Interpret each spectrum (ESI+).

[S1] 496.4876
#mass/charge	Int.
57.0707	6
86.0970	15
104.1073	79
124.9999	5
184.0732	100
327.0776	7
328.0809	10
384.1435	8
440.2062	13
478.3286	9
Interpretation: Fragments with one fitting formula: 104.1073 C5H14NO+, 86.0970 C5H12N+, 57.0707 C4H9+. Possible markers: 104.1073 (choline). Energy setting: 25.

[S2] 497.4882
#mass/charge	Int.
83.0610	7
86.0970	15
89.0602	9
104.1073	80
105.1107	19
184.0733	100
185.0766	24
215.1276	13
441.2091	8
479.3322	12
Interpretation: Fragments with one fitting formula: 104.1073 C5H14NO+, 89.0602 C4H9O2+, 86.0970 C5H12N+, 83.0610 C4H7N2+. Possible markers: 104.1073 (choline). Energy setting: 25.

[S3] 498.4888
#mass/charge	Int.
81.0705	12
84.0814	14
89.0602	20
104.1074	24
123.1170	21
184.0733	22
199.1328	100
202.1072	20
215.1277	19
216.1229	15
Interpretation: Tentative composition C31H64NO3+. The call may need more than this one scan. Energy setting: 25.

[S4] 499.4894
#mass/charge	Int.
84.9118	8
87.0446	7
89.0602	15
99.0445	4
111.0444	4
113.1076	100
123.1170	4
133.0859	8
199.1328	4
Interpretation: Fragments with one fitting formula: 89.0602 C4H9O2+, 87.0446 C4H7O2+. Energy setting: 25.

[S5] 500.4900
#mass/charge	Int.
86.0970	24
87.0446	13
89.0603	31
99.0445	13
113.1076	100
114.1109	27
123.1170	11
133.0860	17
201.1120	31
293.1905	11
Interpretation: Fragments with one fitting formula: 99.0445 C5H7O2+, 89.0603 C4H9O2+, 87.0446 C4H7O2+, 86.0970 C5H12N+. Possible markers: 89.0603 (polyethylene glycol unit), 86.0970 (leucine or isoleucine immonium). Energy setting: 25.

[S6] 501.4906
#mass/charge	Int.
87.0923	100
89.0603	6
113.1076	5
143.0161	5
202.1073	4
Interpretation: Fragments with one fitting formula: 89.0603 C4H9O2+, 87.0923 C4H11N2+. Energy setting: 25.

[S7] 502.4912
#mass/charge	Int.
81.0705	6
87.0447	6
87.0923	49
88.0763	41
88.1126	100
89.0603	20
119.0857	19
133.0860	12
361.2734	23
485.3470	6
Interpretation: Fragments with one fitting formula: 89.0603 C4H9O2+, 88.1126 C5H14N+, 88.0763 C4H10NO+, 87.0923 C4H11N2+, 87.0447 C4H7O2+, 81.0705 C6H9+. Possible markers: 89.0603 (polyethylene glycol unit). Energy setting: 25.

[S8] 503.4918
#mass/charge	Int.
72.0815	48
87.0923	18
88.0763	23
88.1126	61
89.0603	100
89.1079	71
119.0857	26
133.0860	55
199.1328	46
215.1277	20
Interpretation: Fragments with one fitting formula: 89.1079 C4H13N2+, 89.0603 C4H9O2+, 88.1126 C5H14N+, 88.0763 C4H10NO+, 87.0923 C4H11N2+, 72.0815 C4H10N+. Possible markers: 89.0603 (polyethylene glycol unit). Energy setting: 25.

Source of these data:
Species: Mus musculus
Mass spectrometer: Thermo Q Exactive Plus Orbitrap
Material: liver
Time: 12 weeks
Treatment: vehicle (PBS)
This injection: chromatography: None (Direct infusion); condition: PBS; sample source: Liver
Project: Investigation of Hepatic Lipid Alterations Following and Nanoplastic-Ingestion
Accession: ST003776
